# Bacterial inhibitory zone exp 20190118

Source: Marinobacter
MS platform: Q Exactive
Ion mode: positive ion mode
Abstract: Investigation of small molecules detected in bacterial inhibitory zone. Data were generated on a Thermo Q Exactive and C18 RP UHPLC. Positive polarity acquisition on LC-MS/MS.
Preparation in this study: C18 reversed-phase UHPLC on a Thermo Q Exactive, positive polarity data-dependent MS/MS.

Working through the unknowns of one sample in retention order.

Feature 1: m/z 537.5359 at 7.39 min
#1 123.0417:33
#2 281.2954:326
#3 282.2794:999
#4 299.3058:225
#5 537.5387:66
[M+H]+ of C34H68N2O2; probably N-[2-(hexadecanoylamino)ethyl]hexadecanamide, CCCCCCCCCCCCCCCC(=O)NCCNC(=O)CCCCCCCCCCCCCCC or a near isomer. Confidence 0.73.
Peaks: 537.5387: C34H69N2O2+ precursor; 299.3058: C18H39N2O+; 282.2794: C18H36NO+; 281.2954: C18H37N2+
Chance of each structure for C34H68N2O2 [M+H]+: N-[2-(hexadecanoylamino)ethyl]hexadecanamide, CCCCCCCCCCCCCCCC(=O)NCCNC(=O)CCCCCCCCCCCCCCC: 0.73; 2-hexyl-N-[2-(2-hexyldecanoylamino)ethyl]decanamide, CCCCCCCCC(CCCCCC)C(=O)NCCNC(=O)C(CCCCCC)CCCCCCCC: 0.04; not listed: 0.23

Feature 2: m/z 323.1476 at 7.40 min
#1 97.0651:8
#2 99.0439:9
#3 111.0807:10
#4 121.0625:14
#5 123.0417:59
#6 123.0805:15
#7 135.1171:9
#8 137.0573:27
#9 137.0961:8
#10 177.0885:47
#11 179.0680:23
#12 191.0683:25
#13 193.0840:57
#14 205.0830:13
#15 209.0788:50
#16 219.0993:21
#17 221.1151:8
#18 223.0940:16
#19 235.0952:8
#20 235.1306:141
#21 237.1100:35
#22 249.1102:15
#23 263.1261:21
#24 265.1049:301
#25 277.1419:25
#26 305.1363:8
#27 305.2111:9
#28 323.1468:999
Likely formula C15H24O6 ([M+Na]+, ion C15H24NaO6+). Confidence 0.89.
Peaks: 323.1468: C15H24NaO6+ precursor; 277.1419: C14H22NaO4+; 263.1261: C13H20NaO4+; 237.1100: C11H18NaO4+; 235.1306: C12H20NaO3+; 223.0940: C10H16NaO4+; 219.0993: C11H16NaO3+; 209.0788: C9H14NaO4+; 205.0830: C10H14NaO3+; 193.0840: C9H14NaO3+; 191.0683: C9H12NaO3+; 179.0680: C8H12NaO3+; 177.0885: C9H14NaO2+; 137.0573: C6H10NaO2+; 123.0805: C8H11O+; 123.0417: C5H8NaO2+; 121.0625: C6H10NaO+

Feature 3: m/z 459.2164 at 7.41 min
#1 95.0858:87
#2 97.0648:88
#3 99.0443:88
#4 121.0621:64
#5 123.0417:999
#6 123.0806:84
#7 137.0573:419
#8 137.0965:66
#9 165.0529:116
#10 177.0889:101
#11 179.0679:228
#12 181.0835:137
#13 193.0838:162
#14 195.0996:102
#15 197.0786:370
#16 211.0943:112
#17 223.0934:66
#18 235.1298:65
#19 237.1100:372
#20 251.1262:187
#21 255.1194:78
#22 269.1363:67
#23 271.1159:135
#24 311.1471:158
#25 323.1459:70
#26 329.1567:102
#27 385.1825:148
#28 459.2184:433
Reads as magnesium adduct ion (MgC16H38N3O8Cl+). Confidence 0.57.

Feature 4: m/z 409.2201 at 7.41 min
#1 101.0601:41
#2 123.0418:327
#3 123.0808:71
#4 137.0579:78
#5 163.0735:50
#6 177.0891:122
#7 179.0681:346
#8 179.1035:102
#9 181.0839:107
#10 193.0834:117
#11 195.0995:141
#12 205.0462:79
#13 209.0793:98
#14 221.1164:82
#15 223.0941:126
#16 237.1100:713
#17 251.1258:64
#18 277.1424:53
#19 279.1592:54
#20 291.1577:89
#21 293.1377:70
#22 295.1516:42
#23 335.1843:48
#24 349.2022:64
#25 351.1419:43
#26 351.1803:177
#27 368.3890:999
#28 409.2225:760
Best ion formula, uncertain: C22H33O7+. Much of the strong signal is not assigned to this ion.

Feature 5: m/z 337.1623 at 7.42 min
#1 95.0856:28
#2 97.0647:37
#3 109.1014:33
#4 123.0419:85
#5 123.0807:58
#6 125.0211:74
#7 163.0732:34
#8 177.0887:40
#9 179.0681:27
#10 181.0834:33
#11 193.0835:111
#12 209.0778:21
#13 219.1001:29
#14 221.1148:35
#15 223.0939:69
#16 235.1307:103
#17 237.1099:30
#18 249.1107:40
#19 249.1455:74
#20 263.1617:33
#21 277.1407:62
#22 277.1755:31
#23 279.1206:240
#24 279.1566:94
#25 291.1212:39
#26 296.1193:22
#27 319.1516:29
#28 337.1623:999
Likely formula C16H26O6 ([M+Na]+, ion C16H26NaO6+). Confidence 0.85.
Peaks: 337.1623: C16H26NaO6+ precursor; 319.1516: C16H24NaO5+; 291.1212: C14H20NaO5+; 277.1407: C14H22NaO4+; 263.1617: C14H24NaO3+; 249.1455: C13H22NaO3+; 237.1099: C11H18NaO4+; 235.1307: C12H20NaO3+; 223.0939: C10H16NaO4+; 221.1148: C11H18NaO3+; 209.0778: C9H14NaO4+; 193.0835: C9H14NaO3+; 181.0834: C8H14NaO3+; 179.0681: C8H12NaO3+; 177.0887: C9H14NaO2+; 163.0732: C8H12NaO2+; 125.0211: C4H6NaO3+; 123.0807: C8H11O+; 123.0419: C5H8NaO2+; 109.1014: C8H13+; 97.0647: C6H9O+; 95.0856: C7H11+

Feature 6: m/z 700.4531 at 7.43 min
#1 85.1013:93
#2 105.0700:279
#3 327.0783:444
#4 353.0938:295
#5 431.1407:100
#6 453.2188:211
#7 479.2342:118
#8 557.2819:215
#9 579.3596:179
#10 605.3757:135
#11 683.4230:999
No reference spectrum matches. Formula candidates: C44H62NO6+ 0.12. Mass differences fit NH3 to 683.4230. By mass alone: 105.0700 C8H9+, 85.1013 C6H13+.

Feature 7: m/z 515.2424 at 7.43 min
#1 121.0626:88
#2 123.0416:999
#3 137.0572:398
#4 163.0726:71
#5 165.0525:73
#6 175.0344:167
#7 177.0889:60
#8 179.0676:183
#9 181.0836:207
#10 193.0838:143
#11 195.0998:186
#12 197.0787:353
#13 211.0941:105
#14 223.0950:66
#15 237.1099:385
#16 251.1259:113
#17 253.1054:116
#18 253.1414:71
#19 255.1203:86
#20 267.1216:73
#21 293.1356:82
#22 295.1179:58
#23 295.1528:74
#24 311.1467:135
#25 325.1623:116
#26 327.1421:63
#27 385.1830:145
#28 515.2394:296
Likely formula C23H40O11 ([M+Na]+, ion C23H40NaO11+). Confidence 0.75.
Peaks: 295.1179: C13H20NaO6+; 293.1356: C14H22NaO5+; 255.1203: C11H20NaO5+; 237.1099: C11H18NaO4+; 211.0941: C9H16NaO4+; 197.0787: C8H14NaO4+; 193.0838: C9H14NaO3+; 181.0836: C8H14NaO3+; 179.0676: C8H12NaO3+; 177.0889: C9H14NaO2+; 165.0525: C7H10NaO3+; 163.0726: C8H12NaO2+; 137.0572: C6H10NaO2+; 123.0416: C5H8NaO2+; 121.0626: C6H10NaO+

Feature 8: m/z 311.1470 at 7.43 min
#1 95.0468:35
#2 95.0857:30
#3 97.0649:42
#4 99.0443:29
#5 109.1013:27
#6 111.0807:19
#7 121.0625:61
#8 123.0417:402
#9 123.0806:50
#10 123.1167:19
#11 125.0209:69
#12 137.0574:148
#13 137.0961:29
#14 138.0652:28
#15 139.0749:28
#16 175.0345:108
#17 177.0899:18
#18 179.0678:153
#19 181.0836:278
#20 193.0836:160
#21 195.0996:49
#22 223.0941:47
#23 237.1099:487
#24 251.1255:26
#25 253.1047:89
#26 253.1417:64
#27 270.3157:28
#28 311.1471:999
Likely formula C14H24O6 ([M+Na]+, ion C14H24NaO6+). Confidence 0.87.
Peaks: 311.1471: C14H24NaO6+ precursor; 253.1047: C11H18NaO5+; 251.1255: C12H20NaO4+; 237.1099: C11H18NaO4+; 223.0941: C10H16NaO4+; 195.0996: C9H16NaO3+; 193.0836: C9H14NaO3+; 181.0836: C8H14NaO3+; 179.0678: C8H12NaO3+; 139.0749: C8H11O2+; 137.0961: C9H13O+; 137.0574: C6H10NaO2+; 125.0209: C4H6NaO3+; 123.0806: C8H11O+; 123.0417: C5H8NaO2+; 121.0625: C6H10NaO+; 109.1013: C8H13+; 99.0443: C5H7O2+; 97.0649: C6H9O+; 95.0857: C7H11+; 95.0468: C4H8NaO+
